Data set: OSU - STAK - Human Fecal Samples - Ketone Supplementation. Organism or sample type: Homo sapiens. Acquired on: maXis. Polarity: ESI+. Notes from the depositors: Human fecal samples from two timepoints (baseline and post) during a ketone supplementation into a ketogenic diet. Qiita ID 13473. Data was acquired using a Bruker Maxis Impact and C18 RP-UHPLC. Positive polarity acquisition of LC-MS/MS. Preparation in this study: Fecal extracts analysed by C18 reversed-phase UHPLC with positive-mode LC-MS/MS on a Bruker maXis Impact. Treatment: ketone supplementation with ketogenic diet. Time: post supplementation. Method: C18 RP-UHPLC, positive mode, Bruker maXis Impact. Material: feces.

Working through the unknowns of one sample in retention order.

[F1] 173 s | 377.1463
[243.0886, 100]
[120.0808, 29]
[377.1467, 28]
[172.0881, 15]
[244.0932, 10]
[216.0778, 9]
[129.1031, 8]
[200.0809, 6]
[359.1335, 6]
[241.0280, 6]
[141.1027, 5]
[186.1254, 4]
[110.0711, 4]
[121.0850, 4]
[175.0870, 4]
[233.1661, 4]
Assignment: [M+H]+ of C17H20N4O6, probably Riboflavin, Cc1cc2nc3c(=O)[nH]c(=O)nc-3n(CC(O)C(O)C(O)CO)c2cc1C. Likely class: Pteridines and derivatives.
Assigned peaks: 377.1467 C17H21N4O6+ (precursor) | 243.0886 C12H11N4O2+ | 216.0778 C11H10N3O2+ | 175.0870 C10H11N2O+ | 172.0881 C12H12O+• | 141.1027 C7H13N2O+ | 129.1031 C6H13N2O+ | 120.0808 C8H10N+ | 110.0711 C5H8N3+
Chance of each structure for C17H20N4O6 [M+H]+: Riboflavin, Cc1cc2nc3c(=O)[nH]c(=O)nc-3n(CC(O)C(O)C(O)CO)c2cc1C: 0.88 | none of these: 0.12

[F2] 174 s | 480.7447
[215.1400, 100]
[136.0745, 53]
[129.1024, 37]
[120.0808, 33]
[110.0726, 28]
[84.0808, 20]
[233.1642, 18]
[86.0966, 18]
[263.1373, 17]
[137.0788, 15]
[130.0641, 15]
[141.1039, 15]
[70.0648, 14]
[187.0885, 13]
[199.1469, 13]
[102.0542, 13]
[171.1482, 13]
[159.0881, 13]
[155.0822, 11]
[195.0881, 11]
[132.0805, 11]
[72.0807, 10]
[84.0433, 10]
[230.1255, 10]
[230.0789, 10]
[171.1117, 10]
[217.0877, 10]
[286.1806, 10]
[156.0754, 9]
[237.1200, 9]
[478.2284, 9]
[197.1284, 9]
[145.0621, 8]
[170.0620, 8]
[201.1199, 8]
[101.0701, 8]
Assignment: Small ions: 132.0805 C9H10N+, 129.1024 C6H13N2O+, 120.0808 C8H10N+, 86.0966 C5H12N+, 84.0808 C5H10N+, 72.0807 C4H10N+, 70.0648 C4H8N+. Possible markers: 120.0808 (phenylalanine immonium), 86.0966 (leucine or isoleucine immonium), 84.0808 (lysine or pipecolate immonium). Formula: undetermined. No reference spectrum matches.

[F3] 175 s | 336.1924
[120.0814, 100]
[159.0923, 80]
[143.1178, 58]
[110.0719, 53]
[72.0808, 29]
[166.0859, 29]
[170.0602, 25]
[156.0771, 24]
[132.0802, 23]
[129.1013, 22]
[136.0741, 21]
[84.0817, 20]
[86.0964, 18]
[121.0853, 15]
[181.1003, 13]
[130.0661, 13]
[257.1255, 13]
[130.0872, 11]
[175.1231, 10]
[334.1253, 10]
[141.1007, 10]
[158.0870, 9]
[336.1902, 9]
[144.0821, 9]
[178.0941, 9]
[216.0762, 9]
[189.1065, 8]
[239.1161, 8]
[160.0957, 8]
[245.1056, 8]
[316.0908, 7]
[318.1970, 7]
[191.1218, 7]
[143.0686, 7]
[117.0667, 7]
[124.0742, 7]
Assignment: [M+H]+ of C17H25N3O4; a weak lead is Ala-Val-Phe, CC(N)C(=O)NC(C(=O)NC(Cc1ccccc1)C(=O)O)C(C)C or something close to it.
Assigned peaks: 336.1902 C17H26N3O4+ (precursor) | 181.1003 C14H13+ | 175.1231 C11H15N2+ | 170.0602 C11H8NO+ | 166.0859 C9H12NO2+ | 159.0923 C10H11N2+ | 156.0771 C6H10N3O2+ | 143.1178 C7H15N2O+ | 132.0802 C9H10N+ | 130.0872 C6H12NO2+ | 130.0661 C9H8N+ | 129.1013 C6H13N2O+ | 120.0814 C8H10N+ | 117.0667 C4H9N2O2+ | 110.0719 C5H8N3+ | 86.0964 C5H12N+ | 84.0817 C5H10N+ | 72.0808 C4H10N+
Chance of each structure for C17H25N3O4 [M+H]+: Gly-Leu-Phe, CC(C)CC(NC(=O)CN)C(=O)NC(Cc1ccccc1)C(=O)O: 0.14 | Ala-Val-Phe, CC(N)C(=O)NC(C(=O)NC(Cc1ccccc1)C(=O)O)C(C)C: 0.06 | Val-Ala-Phe, CC(NC(=O)C(N)C(C)C)C(=O)NC(Cc1ccccc1)C(=O)O: 0.06 | Leu-Gly-Phe, CC(C)CC(N)C(=O)NCC(=O)NC(Cc1ccccc1)C(=O)O: 0.03 | none of these: 0.71

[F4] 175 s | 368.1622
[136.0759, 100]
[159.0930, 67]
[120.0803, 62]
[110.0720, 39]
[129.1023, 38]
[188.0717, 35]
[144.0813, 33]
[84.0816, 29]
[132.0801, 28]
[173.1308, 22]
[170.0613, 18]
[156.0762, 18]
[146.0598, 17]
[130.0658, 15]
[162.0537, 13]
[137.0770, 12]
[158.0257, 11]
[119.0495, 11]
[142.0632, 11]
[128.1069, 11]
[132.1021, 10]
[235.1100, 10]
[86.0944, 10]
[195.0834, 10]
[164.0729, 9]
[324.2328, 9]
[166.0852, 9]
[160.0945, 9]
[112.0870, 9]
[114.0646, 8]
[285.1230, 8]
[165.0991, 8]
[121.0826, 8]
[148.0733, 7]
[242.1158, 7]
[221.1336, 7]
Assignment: [M+H]+ of C20H21N3O4; a weak lead is Tryptophyltyrosine, NC(Cc1c[nH]c2ccccc12)C(=O)NC(Cc1ccc(O)cc1)C(=O)O or something close to it.
Assigned peaks: 285.1230 C16H17N2O3+ | 235.1100 C15H13N3+• | 221.1336 C17H17+ | 156.0762 C6H10N3O2+ | 146.0598 C9H8NO+ | 144.0813 C10H10N+ | 136.0759 C8H10NO+ | 132.1021 C6H14NO2+ | 132.0801 C9H10N+ | 130.0658 C9H8N+ | 129.1023 C6H13N2O+ | 128.1069 C7H14NO+ | 120.0803 C8H10N+ | 119.0495 C8H7O+ | 112.0870 C5H10N3+ | 110.0720 C5H8N3+ | 84.0816 C5H10N+
Chance of each structure for C20H21N3O4 [M+H]+: Tryptophyltyrosine, NC(Cc1c[nH]c2ccccc12)C(=O)NC(Cc1ccc(O)cc1)C(=O)O: 0.51 | YW dipeptide, NC(Cc1ccc(O)cc1)C(=O)NC(Cc1c[nH]c2ccccc12)C(=O)O: 0.12 | none of these: 0.37

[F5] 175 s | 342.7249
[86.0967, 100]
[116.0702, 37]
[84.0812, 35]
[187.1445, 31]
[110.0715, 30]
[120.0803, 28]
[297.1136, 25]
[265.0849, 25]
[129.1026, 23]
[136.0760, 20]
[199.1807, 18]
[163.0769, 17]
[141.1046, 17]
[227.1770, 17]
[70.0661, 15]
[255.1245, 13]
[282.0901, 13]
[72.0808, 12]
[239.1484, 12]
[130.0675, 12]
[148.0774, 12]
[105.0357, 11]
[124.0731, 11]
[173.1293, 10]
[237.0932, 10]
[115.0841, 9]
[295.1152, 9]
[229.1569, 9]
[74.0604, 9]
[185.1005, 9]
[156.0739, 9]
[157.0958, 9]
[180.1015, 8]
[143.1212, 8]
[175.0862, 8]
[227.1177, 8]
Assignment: Small ions: 136.0760 C8H10NO+, 129.1026 C6H13N2O+, 120.0803 C8H10N+, 116.0702 C5H10NO2+, 110.0715 C5H8N3+, 86.0967 C5H12N+, 84.0812 C5H10N+, 74.0604 C3H8NO+, 72.0808 C4H10N+. Possible markers: 136.0760 (tyrosine immonium), 120.0803 (phenylalanine immonium), 110.0715 (histidine immonium). Formula: undetermined. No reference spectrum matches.

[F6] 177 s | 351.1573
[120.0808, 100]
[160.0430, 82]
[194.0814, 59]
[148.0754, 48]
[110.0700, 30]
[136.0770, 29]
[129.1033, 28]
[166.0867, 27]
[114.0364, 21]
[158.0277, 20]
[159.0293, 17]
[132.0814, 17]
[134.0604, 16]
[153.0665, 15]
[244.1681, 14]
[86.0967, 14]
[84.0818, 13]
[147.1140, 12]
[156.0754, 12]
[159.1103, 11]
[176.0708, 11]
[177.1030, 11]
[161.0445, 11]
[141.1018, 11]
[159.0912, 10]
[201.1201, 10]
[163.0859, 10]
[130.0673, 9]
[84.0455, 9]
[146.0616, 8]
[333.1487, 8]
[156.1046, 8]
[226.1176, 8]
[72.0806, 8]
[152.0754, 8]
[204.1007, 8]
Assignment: Small ions: 166.0867 C9H12NO2+, 159.0912 C10H11N2+, 132.0814 C9H10N+, 120.0808 C8H10N+, 86.0967 C5H12N+, 72.0806 C4H10N+. Possible markers: 120.0808 (phenylalanine immonium). Formula: undetermined. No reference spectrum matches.

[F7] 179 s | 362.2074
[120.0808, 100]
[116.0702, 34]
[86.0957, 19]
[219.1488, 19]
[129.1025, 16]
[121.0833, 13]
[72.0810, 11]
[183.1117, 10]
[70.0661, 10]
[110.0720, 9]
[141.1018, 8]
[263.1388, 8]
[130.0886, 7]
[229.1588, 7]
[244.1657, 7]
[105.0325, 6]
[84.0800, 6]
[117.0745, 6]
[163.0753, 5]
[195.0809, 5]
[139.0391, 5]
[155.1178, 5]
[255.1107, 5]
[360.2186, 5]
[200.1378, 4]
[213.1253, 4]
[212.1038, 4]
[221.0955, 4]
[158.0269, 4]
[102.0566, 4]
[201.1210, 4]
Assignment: Ion formula probably C19H28N3O4+.
Assigned peaks: 263.1388 C14H19N2O3+ | 244.1657 C11H22N3O3+ | 229.1588 C16H21O+ | 221.0955 C16H13O+ | 219.1488 C13H19N2O+ | 212.1038 C9H14N3O3+ | 195.0809 C14H11O+ | 163.0753 C10H11O2+ | 155.1178 C8H15N2O+ | 141.1018 C7H13N2O+ | 139.0391 C7H7O3+ | 129.1025 C6H13N2O+ | 120.0808 C8H10N+ | 116.0702 C5H10NO2+ | 110.0720 C5H8N3+ | 86.0957 C5H12N+ | 84.0800 C5H10N+ | 72.0810 C4H10N+ | 70.0661 C4H8N+
Chance of each structure for C19H27N3O4 [M+H]+: Val-Phe-Pro, CC(C)C(N)C(=O)NC(Cc1ccccc1)C(=O)N1CCCC1C(=O)O: 0.16 | Phe-Val-Pro, CC(C)C(NC(=O)C(N)Cc1ccccc1)C(=O)N1CCCC1C(=O)O: 0.11 | CCCC(N)C(=O)NC(Cc1ccccc1)C(=O)N1CCCC1C(=O)O (in silico): 0.04 | none of these: 0.69

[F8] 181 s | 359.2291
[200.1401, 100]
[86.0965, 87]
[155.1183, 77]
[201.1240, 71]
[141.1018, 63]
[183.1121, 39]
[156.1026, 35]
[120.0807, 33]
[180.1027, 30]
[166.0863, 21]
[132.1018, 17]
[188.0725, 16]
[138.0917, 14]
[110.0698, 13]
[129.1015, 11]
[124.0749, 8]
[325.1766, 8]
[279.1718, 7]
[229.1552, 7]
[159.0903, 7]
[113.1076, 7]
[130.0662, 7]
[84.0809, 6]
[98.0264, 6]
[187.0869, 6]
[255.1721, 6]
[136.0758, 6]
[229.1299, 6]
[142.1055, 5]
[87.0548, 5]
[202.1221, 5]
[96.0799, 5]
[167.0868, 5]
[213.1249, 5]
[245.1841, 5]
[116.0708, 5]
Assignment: [M+H]+ of C16H30N4O5; a weak lead is Asn-Ile-Leu, CCC(C)C(NC(=O)C(N)CC(N)=O)C(=O)NC(CC(C)C)C(=O)O or something close to it. Likely class: Polypeptides.
Assigned peaks: 229.1552 C11H21N2O3+ | 229.1299 C9H17N4O3+ | 202.1221 C13H16NO+ | 201.1240 C9H17N2O3+ | 200.1401 C9H18N3O2+ | 187.0869 C11H11N2O+ | 183.1121 C9H15N2O2+ | 180.1027 C10H14NO2+ | 166.0863 C9H12NO2+ | 156.1026 C8H14NO2+ | 155.1183 C8H15N2O+ | 141.1018 C7H13N2O+ | 138.0917 C8H12NO+ | 136.0758 C8H10NO+ | 132.1018 C6H14NO2+ | 129.1015 C6H13N2O+ | 124.0749 C7H10NO+ | 120.0807 C8H10N+ | 116.0708 C5H10NO2+ | 113.1076 C6H13N2+ | 96.0799 C6H10N+ | 87.0548 C3H7N2O+ | 86.0965 C5H12N+ | 84.0809 C5H10N+
